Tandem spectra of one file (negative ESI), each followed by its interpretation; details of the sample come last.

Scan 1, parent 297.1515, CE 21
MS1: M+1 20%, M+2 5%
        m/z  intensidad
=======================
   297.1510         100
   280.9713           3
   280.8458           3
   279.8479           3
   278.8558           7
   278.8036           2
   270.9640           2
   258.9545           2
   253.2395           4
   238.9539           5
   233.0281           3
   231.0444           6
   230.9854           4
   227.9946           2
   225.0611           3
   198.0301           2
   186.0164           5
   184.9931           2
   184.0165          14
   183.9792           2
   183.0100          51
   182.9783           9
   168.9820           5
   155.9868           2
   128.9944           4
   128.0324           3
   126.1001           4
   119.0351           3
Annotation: Tentative formulas, best first: C16H25O3S- 0.13. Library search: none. Eluted at 916 s.

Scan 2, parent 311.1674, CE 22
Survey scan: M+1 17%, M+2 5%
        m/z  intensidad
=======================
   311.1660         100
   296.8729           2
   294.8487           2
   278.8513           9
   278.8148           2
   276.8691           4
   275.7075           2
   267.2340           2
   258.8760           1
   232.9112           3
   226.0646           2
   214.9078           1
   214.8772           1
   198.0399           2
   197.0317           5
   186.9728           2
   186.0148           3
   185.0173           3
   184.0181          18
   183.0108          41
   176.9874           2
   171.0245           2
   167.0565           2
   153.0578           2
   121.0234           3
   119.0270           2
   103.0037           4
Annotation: C17H27O3S-; most likely C17H28O3S as [M-H]-. No structure assigned. Likely class: Benzene and substituted derivatives. Eluted at 894 s.
Chance of each structure for C17H28O3S [M-H]-: 4-undecylbenzenesulfonic acid, CCCCCCCCCCCc1ccc(S(=O)(=O)O)cc1: 0.29; 4-undecan-3-ylbenzenesulfonic acid, CCCCCCCCC(CC)c1ccc(S(=O)(=O)O)cc1: 0.04; something else: 0.67
Fragment ions: 153.0578 C5H13O3S- (loss of C12H14); 183.0108 C8H7O3S- (loss of C9H20); 184.0181 C8H8O3S-•; 311.1660 precursor

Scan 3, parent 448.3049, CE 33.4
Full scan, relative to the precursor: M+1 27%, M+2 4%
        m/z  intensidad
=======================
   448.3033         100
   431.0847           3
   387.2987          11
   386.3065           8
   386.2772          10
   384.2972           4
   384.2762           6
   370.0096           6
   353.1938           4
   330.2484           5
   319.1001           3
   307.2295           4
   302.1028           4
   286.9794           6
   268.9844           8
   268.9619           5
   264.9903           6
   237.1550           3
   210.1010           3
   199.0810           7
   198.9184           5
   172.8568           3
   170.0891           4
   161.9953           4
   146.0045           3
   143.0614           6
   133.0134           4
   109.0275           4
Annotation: Ion formula probably C26H42NO5-. This scan alone may not settle the call. Eluted at 868 s.

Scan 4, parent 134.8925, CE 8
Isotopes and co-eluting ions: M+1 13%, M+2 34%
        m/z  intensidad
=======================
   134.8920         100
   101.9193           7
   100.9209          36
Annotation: Reads as inorganic or metal-containing ion. Eluted at 882 s.

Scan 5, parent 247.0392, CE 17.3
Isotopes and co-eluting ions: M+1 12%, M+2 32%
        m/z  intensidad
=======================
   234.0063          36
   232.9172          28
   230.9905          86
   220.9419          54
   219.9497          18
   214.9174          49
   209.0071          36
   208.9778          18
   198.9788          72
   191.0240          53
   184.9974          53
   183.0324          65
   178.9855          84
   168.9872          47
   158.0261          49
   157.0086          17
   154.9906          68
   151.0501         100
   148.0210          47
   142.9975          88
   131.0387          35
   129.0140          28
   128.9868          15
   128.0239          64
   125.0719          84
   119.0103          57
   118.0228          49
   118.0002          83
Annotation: No formula scored well. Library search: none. Eluted at 879 s.

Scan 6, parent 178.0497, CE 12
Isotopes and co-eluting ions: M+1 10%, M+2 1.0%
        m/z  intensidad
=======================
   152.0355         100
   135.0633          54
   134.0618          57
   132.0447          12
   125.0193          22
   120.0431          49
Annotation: Ion formula C9H8NO3-; adduct and structure open. This scan alone may not settle the call. Eluted at 876 s.

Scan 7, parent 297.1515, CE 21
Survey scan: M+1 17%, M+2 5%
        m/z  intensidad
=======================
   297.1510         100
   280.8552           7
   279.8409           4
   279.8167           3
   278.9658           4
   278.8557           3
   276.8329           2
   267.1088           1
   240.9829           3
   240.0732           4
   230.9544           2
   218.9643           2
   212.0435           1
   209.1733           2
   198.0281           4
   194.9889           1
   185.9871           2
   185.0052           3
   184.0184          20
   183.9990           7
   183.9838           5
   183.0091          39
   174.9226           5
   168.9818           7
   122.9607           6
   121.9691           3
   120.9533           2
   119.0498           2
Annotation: Ion formula probably C16H25O3S-. Eluted at 903 s.

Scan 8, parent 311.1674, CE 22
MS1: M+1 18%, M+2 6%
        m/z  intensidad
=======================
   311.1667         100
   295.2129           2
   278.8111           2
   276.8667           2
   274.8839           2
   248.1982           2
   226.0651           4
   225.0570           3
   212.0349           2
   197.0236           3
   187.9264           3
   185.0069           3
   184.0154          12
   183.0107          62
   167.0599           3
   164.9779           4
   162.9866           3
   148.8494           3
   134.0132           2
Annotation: C17H27O3S-; most likely C17H28O3S as [M-H]-. No structure assigned. This scan alone may not settle the call. Eluted at 903 s.
Chance of each structure for C17H28O3S [M-H]-: 4-undecylbenzenesulfonic acid, CCCCCCCCCCCc1ccc(S(=O)(=O)O)cc1: 0.16; something else: 0.84
Fragment ions: 183.0107 C8H7O3S- (loss of C9H20); 225.0570 C11H13O3S- (loss of C6H14); 311.1667 precursor

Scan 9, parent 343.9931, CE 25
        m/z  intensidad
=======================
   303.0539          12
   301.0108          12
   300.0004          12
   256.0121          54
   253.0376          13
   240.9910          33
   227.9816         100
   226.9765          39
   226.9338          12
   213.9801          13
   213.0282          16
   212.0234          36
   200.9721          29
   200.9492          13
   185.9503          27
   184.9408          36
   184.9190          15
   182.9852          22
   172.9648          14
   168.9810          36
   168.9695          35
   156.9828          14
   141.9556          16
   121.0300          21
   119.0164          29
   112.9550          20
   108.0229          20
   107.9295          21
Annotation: No formula scored well. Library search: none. Eluted at 900 s.

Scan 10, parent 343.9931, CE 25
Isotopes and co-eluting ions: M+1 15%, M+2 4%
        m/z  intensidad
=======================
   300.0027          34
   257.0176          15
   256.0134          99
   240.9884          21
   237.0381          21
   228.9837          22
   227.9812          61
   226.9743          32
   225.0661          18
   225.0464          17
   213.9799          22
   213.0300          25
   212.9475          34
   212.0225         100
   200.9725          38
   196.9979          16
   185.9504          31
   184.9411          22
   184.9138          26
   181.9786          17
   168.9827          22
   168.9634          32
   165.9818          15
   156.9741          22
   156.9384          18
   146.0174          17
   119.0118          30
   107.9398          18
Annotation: Losses from the precursor: CO2 to 300.0027. Tentative formulas, best first: C7H11N3O9PS- 0.13. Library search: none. Eluted at 890 s.

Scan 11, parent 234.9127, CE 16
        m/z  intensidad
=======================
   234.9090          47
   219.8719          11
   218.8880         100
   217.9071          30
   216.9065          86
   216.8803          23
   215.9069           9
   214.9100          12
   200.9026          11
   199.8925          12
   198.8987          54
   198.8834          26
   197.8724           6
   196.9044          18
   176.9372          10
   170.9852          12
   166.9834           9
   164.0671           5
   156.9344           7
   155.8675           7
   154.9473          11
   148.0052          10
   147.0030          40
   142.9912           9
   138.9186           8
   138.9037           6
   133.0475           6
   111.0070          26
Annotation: Losses from the precursor: HPO3 to 154.9473. No formula scored well. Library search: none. Eluted at 907 s.

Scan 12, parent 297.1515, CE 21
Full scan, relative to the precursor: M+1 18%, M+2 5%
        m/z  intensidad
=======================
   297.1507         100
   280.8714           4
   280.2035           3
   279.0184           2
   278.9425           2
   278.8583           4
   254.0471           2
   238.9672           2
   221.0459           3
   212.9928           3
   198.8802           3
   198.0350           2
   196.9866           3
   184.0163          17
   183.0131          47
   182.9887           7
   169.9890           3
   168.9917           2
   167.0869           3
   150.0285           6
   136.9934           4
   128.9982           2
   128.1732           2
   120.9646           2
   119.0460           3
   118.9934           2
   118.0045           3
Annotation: Ion formula probably C16H25O3S-. Eluted at 873 s.

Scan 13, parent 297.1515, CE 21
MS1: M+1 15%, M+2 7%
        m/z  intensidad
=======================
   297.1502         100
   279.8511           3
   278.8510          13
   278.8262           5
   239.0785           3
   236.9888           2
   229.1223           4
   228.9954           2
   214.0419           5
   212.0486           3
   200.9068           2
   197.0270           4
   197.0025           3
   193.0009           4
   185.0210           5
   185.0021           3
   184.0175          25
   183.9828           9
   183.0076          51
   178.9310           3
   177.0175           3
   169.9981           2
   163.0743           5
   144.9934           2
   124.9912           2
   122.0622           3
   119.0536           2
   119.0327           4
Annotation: C16H25O3S-; most likely C16H26O3S as [M-H]-. No structure assigned. Eluted at 884 s.

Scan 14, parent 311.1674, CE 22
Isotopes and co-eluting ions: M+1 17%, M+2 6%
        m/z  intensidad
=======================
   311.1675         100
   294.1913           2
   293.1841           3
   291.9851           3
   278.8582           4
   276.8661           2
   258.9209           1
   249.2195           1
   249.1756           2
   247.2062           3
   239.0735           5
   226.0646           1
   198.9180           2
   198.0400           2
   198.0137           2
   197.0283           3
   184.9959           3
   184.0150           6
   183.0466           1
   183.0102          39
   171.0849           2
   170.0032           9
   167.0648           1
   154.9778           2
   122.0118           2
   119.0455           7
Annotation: Tentatively C11-LAS, CCCCCCC(CCCC)c1ccc(S(=O)(=O)O)cc1 or a related isomer (C17H28O3S, [M-H]-). Likely class: Benzene and substituted derivatives. Eluted at 873 s.
Chance of each structure for C17H28O3S [M-H]-: C11-LAS, CCCCCCC(CCCC)c1ccc(S(=O)(=O)O)cc1: 0.18; 4-undecylbenzenesulfonic acid, CCCCCCCCCCCc1ccc(S(=O)(=O)O)cc1: 0.16; something else: 0.66
Fragment ions: 170.0032 C7H6O3S-•; 183.0102 C8H7O3S- (loss of C9H20); 239.0735 C12H15O3S- (loss of C5H12); 311.1675 precursor

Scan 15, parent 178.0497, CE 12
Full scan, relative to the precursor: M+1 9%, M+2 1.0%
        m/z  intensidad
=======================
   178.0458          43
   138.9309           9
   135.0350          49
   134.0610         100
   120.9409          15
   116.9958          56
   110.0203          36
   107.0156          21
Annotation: Ion formula C9H8NO3-; adduct and structure open. Some main peaks are unassigned, so the spectrum may be mixed. Eluted at 887 s.

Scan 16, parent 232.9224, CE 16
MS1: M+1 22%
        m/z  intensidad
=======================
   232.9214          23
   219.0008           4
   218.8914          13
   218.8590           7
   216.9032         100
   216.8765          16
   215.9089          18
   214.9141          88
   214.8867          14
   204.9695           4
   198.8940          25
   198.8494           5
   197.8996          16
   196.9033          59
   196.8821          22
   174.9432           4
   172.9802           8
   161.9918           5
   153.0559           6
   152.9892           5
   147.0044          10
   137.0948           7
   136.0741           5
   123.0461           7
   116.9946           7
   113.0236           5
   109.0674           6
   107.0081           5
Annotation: Reads as inorganic or metal-containing ion. Eluted at 917 s.

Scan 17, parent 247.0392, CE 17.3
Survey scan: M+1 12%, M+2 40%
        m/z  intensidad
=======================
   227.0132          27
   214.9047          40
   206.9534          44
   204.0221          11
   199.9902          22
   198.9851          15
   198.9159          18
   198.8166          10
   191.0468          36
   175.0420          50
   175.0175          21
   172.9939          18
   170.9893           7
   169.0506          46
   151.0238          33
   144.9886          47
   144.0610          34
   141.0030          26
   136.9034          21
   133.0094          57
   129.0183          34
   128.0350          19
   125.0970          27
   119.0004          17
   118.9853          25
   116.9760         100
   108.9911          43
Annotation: No formula scored well. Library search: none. Eluted at 923 s.

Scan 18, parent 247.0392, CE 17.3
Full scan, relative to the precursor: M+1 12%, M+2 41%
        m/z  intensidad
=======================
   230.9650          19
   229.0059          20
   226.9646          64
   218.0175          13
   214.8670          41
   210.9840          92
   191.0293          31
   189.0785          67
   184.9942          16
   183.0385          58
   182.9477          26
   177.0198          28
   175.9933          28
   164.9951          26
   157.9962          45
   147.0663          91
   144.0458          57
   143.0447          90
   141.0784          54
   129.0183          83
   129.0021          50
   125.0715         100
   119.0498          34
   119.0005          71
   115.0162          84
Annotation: No formula scored well. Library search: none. Eluted at 868 s.

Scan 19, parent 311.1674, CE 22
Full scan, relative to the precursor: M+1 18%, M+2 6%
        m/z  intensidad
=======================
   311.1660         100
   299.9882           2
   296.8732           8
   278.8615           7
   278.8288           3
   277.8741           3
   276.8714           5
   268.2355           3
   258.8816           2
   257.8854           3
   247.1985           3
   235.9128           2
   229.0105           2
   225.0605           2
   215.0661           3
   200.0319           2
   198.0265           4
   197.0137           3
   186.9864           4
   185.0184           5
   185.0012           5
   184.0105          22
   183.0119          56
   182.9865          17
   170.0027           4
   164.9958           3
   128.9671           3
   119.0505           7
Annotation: Ion formula probably C17H27O3S-. This scan alone may not settle the call. Eluted at 925 s.

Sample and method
Organism: Homo sapiens
Mass spectrometer: Agilent 6550 QTOF
Sample metadata: method: HILIC negative mode; material: follicular fluid; fertility status: Control; sample source: Follicular fluid
Title: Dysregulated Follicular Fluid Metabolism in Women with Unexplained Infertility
